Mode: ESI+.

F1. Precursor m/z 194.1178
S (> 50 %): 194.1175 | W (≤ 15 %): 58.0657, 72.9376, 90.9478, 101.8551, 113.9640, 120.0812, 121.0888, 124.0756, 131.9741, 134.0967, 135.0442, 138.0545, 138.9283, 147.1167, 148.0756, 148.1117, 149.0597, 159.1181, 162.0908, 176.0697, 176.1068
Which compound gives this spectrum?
Composition C11H16NO2+; not identified further. Observed at 70 s.

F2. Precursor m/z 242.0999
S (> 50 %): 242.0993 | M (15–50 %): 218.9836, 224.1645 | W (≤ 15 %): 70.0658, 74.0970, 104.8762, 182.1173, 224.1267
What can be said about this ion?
Composition C9H17NNaO5+; not identified further. This ion alone may not settle the call. Observed at 69 s.

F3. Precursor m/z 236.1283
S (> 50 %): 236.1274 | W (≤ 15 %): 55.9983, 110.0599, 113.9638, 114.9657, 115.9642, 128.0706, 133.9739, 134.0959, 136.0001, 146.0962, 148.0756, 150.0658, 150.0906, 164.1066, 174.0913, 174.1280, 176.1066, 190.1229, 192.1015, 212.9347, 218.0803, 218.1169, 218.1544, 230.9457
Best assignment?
Composition C13H18NO3+; not identified further. Observed at 67 s.

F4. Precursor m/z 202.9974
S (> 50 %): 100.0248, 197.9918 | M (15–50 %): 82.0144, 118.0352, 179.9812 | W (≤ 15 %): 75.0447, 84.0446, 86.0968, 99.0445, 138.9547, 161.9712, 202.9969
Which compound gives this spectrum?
Probably not a sample metabolite as such: magnesium adduct ion, MgC4H7N2O4S+. Observed at 68 s.

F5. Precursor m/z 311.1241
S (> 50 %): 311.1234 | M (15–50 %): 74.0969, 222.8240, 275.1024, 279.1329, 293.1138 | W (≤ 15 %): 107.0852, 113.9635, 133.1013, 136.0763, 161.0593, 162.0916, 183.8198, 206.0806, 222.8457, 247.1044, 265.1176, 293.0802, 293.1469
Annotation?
Composition C14H19N2O6+; not identified further. This scan alone may not settle the call. Observed at 67 s.
Peak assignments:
  311.1234 C14H19N2O6+ (precursor)
  293.1138 C14H17N2O5+ loss of H2O
  275.1024 C14H15N2O4+ loss of 2 H2O
  206.0806 C11H12NO3+
  162.0916 C10H12NO+
  161.0593 C10H9O2+
  136.0763 C8H10NO+
  133.1013 C10H13+
  107.0852 C8H11+
  74.0969 C4H12N+

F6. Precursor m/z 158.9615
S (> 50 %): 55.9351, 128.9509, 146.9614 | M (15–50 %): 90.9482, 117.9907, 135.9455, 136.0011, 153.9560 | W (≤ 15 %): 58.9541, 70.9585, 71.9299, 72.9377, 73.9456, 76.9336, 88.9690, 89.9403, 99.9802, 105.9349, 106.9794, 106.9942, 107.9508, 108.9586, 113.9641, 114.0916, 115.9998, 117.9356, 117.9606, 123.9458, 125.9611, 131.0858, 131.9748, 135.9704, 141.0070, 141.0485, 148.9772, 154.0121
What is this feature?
Likely inorganic or metal-containing ion. Observed at 66 s.

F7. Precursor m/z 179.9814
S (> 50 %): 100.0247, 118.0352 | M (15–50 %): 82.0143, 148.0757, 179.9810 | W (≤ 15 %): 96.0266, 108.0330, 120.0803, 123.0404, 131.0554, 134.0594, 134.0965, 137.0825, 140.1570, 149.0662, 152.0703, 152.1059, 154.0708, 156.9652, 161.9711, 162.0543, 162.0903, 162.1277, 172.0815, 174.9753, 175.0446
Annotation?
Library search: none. No formula scored well. Precursor loses SO3 to 100.0247. Observed at 66 s.

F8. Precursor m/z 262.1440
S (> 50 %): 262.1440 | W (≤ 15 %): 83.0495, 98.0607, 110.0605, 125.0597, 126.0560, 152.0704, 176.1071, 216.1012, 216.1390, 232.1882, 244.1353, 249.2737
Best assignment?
Composition C15H20NO3+; not identified further. Observed at 70 s.
Peak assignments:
  262.1440 C15H20NO3+ (precursor)
  216.1390 C14H18NO+ loss of CH2O2
  176.1071 C11H14NO+ loss of C4H6O2
  152.0704 C8H10NO2+
  126.0560 C6H8NO2+
  125.0597 C7H9O2+
  110.0605 C6H8NO+
  98.0607 C5H8NO+
  83.0495 C5H7O+
Candidates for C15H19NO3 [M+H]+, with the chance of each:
  Ximoprofen, CC(C(=O)O)c1ccc(C2CCCC(=NO)C2)cc1 13%
  not listed 87%

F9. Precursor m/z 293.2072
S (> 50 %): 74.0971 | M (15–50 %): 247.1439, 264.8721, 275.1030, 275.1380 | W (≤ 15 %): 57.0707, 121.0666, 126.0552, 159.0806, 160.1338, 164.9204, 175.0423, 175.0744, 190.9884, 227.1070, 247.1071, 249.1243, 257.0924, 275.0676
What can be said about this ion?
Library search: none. No formula scored well. Small ions: 160.1338 C8H18NO2+. Observed at 65 s.

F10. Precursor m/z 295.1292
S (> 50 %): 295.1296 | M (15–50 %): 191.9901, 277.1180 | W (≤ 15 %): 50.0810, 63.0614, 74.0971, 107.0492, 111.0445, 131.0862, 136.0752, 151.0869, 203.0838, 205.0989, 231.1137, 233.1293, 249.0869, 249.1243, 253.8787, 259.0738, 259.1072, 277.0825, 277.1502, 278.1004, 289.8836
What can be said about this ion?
Composition C14H19N2O5+; not identified further. This scan alone may not settle the call. Observed at 67 s.

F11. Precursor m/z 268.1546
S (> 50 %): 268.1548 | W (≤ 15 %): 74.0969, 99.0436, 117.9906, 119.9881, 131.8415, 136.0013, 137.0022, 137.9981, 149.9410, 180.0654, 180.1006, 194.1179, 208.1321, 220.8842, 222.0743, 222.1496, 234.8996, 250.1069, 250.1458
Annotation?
Composition C14H22NO4+; not identified further. This scan alone may not settle the call. Observed at 68 s.

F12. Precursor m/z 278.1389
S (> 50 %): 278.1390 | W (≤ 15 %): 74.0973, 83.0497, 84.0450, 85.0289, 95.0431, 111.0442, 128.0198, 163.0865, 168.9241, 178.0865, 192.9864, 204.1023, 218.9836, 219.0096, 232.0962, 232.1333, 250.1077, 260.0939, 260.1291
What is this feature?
Best ion formula, uncertain: C15H20NO4+. This scan alone may not settle the call. Observed at 71 s.

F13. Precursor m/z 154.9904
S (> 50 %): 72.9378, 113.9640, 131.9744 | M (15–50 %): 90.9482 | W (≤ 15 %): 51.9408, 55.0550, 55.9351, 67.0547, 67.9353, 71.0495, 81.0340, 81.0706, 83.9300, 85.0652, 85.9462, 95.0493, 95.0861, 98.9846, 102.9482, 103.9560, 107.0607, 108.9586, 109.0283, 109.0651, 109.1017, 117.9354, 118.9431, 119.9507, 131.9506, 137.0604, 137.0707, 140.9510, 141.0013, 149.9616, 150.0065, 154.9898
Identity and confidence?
Likely inorganic or metal-containing ion. Observed at 69 s.

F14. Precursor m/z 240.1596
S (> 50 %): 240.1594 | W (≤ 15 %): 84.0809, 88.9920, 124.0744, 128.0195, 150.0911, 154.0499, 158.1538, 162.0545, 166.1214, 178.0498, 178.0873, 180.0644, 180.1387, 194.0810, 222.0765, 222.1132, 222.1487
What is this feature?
Best ion formula, uncertain: C13H22NO3+. Observed at 67 s.

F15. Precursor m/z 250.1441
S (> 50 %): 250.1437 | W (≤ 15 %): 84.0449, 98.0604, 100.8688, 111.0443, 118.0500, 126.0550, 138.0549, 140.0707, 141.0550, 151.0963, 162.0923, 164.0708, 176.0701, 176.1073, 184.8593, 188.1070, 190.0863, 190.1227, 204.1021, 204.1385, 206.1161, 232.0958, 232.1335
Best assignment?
Composition C14H20NO3+; not identified further. Observed at 68 s.
Peak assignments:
  250.1437 C14H20NO3+ (precursor)
  232.1335 C14H18NO2+ loss of H2O
  204.1385 C13H18NO+ loss of CH2O2
  204.1021 C12H14NO2+ loss of C2H6O
  190.1227 C12H16NO+ loss of C2H4O2
  190.0863 C11H12NO2+ loss of C3H8O
  188.1070 C12H14NO+ loss of C2H6O2
  176.1073 C11H14NO+ loss of C3H6O2
  176.0701 C10H10NO2+ loss of C4H10O
  164.0708 C9H10NO2+ loss of C5H10O
  162.0923 C10H12NO+ loss of C4H8O2
  141.0550 C7H9O3+
  140.0707 C7H10NO2+
  138.0549 C7H8NO2+
  126.0550 C6H8NO2+
  118.0500 C4H8NO3+
  111.0443 C6H7O2+
  98.0604 C5H8NO+
  84.0449 C4H6NO+

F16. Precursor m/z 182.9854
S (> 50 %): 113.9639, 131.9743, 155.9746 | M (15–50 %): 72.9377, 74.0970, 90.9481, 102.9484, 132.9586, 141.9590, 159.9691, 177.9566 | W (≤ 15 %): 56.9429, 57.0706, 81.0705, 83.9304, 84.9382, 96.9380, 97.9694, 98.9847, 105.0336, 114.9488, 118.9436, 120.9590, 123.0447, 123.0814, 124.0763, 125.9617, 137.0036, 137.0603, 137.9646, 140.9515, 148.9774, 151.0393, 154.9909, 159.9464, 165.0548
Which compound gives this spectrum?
Likely inorganic or metal-containing ion. Observed at 68 s.

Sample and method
Source given for the study: environmental samples
MS platform: Q Exactive
Method: LC-MS/MS positive mode, Q Exactive
Setting: shipboard incubation experiment
Material: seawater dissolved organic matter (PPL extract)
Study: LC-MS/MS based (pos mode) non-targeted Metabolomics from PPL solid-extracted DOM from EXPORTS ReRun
